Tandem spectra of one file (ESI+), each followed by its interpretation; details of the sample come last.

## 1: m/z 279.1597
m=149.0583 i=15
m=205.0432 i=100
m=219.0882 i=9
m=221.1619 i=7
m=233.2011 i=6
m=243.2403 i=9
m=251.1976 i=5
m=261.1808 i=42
Ion formula C16H23O4+; adduct and structure open. A better scan would help confirm this. Some main peaks are unassigned, so the spectrum may be mixed. Elutes at 2.0 min.

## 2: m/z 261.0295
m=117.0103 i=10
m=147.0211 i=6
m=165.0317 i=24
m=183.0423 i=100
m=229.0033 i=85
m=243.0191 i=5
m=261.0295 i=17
Likely metal adduct ion. Elutes at 2.3 min.

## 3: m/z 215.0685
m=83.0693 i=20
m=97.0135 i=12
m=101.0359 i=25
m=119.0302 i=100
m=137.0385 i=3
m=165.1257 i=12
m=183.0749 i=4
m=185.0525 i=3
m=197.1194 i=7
Best ion formula, uncertain: C11H12NaO3+. A better scan would help confirm this. Some main peaks are unassigned, so the spectrum may be mixed. Elutes at 2.3 min.

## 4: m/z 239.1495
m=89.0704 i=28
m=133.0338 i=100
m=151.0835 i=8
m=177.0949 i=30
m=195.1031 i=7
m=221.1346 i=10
Ion formula C10H23O6+; adduct and structure open. A better scan would help confirm this. Some main peaks are unassigned, so the spectrum may be mixed. Elutes at 2.4 min.

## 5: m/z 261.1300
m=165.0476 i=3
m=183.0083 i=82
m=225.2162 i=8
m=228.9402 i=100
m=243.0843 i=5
Best ion formula, uncertain: C10H22NaO6+. This ion alone may not settle the call. Some main peaks are unassigned, so the spectrum may be mixed. Elutes at 2.5 min.

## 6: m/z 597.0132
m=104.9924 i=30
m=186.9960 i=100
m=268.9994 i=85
Likely salt cluster ion: C14H21O14Na8+. Elutes at 2.6 min.

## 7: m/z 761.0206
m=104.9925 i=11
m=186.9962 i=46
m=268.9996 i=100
Likely salt cluster ion: C18H27O18Na10+. Elutes at 2.6 min.

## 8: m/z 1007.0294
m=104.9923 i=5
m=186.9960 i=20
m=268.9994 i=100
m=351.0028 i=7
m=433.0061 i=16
Likely salt cluster ion: C24H36O24Na13+. Elutes at 2.7 min.

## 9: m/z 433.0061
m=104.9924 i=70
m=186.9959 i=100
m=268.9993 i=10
Likely salt cluster ion: C10H15O10Na6+. Elutes at 2.7 min.

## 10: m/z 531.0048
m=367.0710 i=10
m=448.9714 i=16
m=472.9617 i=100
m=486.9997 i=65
Likely inorganic or metal-containing ion. A better scan would help confirm this. Elutes at 2.8 min.

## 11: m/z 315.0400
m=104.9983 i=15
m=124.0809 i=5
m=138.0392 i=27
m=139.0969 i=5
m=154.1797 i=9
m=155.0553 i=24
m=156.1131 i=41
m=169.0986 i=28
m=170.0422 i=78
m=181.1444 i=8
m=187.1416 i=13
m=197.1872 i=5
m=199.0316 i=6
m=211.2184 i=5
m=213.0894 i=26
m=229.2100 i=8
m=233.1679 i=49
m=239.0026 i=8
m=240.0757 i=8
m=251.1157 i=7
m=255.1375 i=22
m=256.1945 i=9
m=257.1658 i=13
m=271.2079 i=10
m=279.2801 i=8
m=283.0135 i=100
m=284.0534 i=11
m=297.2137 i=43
Best ion formula, uncertain: C7H18NaO8P2+. A better scan would help confirm this. Elutes at 2.8 min.

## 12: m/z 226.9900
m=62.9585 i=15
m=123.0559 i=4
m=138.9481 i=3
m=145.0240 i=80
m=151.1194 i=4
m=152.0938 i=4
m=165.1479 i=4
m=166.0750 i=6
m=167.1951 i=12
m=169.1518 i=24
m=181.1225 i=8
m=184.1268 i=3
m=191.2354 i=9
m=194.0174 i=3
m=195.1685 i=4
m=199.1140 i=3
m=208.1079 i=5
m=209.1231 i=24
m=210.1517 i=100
Likely inorganic or metal-containing ion. A better scan would help confirm this. Elutes at 2.8 min.

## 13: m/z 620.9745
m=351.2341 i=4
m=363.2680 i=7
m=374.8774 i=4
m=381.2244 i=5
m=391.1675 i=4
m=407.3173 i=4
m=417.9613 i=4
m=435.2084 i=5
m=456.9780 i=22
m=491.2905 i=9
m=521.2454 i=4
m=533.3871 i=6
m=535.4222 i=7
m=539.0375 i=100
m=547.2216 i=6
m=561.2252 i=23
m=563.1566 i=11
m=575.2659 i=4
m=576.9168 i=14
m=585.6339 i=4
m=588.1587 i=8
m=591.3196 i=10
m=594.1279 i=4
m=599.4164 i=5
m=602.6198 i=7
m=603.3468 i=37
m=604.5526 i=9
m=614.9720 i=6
Likely inorganic or metal-containing ion. A better scan would help confirm this. Elutes at 2.9 min.

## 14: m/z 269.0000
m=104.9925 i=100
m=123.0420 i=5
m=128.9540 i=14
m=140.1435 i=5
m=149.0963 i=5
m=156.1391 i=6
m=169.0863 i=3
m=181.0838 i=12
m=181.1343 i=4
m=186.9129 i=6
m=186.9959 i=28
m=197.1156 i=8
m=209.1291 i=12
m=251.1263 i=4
Likely salt cluster ion: C6H9O6Na4+. A better scan would help confirm this. Elutes at 2.9 min.

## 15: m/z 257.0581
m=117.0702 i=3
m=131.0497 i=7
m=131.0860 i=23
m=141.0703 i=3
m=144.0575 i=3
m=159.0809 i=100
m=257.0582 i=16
Precursor loses H3PO4 to 159.0809. Tentative formulas, best first: C11H14O5P+, score 0.57; C12H14ClO4+, score 0.32; C13H14KO3+, score 0.09. Top candidate: [M+H]+ of C11H13O5P. If C11H14O5P+: fragment formulas: 159.0809 C11H11O+, 131.0860 C10H11+, 131.0497 C9H7O+. Elutes at 3.0 min.

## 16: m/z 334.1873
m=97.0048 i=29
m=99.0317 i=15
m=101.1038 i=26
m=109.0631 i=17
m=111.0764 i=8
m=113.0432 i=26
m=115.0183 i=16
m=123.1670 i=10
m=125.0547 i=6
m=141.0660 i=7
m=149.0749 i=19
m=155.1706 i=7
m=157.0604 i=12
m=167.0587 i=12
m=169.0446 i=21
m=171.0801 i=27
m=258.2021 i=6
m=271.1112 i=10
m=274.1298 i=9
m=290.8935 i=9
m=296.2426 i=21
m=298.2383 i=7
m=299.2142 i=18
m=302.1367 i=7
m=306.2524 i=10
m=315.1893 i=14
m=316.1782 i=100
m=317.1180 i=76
Ion formula C15H28NO7+; adduct and structure open. A better scan would help confirm this. Elutes at 3.3 min.

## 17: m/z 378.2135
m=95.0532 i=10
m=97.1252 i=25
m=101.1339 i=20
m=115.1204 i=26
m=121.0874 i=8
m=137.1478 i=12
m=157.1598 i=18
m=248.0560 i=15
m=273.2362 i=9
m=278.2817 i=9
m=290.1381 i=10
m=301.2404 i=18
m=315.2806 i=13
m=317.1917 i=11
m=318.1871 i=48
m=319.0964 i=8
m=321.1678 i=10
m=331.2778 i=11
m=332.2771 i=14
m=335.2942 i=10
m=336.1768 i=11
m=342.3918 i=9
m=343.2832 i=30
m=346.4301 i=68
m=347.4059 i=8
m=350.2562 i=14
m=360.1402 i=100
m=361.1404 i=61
Fragments with one fitting formula: 157.1598 C10H21O+, 101.1339 C7H17+. Elutes at 3.4 min.

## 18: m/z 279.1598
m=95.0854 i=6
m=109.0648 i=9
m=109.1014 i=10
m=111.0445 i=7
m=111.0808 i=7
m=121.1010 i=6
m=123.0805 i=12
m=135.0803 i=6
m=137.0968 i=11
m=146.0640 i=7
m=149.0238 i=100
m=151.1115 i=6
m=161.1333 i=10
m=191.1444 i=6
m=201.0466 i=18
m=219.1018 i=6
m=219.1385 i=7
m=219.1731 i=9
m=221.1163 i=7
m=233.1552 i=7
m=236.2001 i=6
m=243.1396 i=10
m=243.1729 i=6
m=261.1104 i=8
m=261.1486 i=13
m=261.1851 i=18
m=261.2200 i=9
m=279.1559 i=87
Ion C16H23O4+, likely [M+H]+ of C16H22O4; structure open. Elutes at 3.5 min.
Possible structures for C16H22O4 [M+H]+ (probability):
  Octyl hydrogen phthalate, CCCCCCCCOC(=O)c1ccccc1C(=O)O, p=17%
  Dibutyl phthalate, CCCCOC(=O)c1ccccc1C(=O)OCCCC, p=7%
  MEHP, CCCCC(CC)COC(=O)c1ccccc1C(=O)O, p=5%
  Diisobutyl phthalate, CC(C)COC(=O)c1ccccc1C(=O)OCC(C)C, p=3%
  none of these, p=68%
Peak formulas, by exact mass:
  261.1486 C16H21O3+ loss of H2O
  243.1396 C16H19O2+ loss of 2 H2O
  233.1552 C15H21O2+ loss of CH2O2
  221.1163 C13H17O3+ loss of C3H6O
  219.1385 C14H19O2+ loss of C2H4O2
  219.1018 C13H15O3+ loss of C3H8O
  191.1444 C13H19O+ loss of C3H4O3
  161.1333 C12H17+
  151.1115 C10H15O+
  149.0238 C8H5O3+
  137.0968 C9H13O+
  135.0803 C9H11O+
  123.0805 C8H11O+
  121.1010 C9H13+
  111.0808 C7H11O+
  111.0445 C6H7O2+
  109.1014 C8H13+
  109.0648 C7H9O+
  95.0854 C7H11+

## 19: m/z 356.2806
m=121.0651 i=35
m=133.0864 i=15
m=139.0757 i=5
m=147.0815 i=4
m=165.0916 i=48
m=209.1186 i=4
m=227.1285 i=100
[M+NH4]+ of C20H34O4; a weak lead is CC(C)(C)CC(C)(C)c1ccc(OCCOCCOCCO)cc1 or something close to it. Elutes at 3.5 min.
Possible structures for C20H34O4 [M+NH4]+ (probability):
  CC(C)(C)CC(C)(C)c1ccc(OCCOCCOCCO)cc1, p=38%
  CCCCCC(C)(C)c1ccc(OCCOCCOCCO)cc1, p=6%
  none of these, p=56%
Peak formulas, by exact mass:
  227.1285 C12H19O4+
  165.0916 C10H13O2+
  139.0757 C8H11O2+
  121.0651 C8H9O+

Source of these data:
Organism or sample type: Homo sapiens
Acquired on: LTQ Velos ETD
Material: cerebrospinal fluid
Method: LC-MS/MS lipidomics, positive mode
Clinical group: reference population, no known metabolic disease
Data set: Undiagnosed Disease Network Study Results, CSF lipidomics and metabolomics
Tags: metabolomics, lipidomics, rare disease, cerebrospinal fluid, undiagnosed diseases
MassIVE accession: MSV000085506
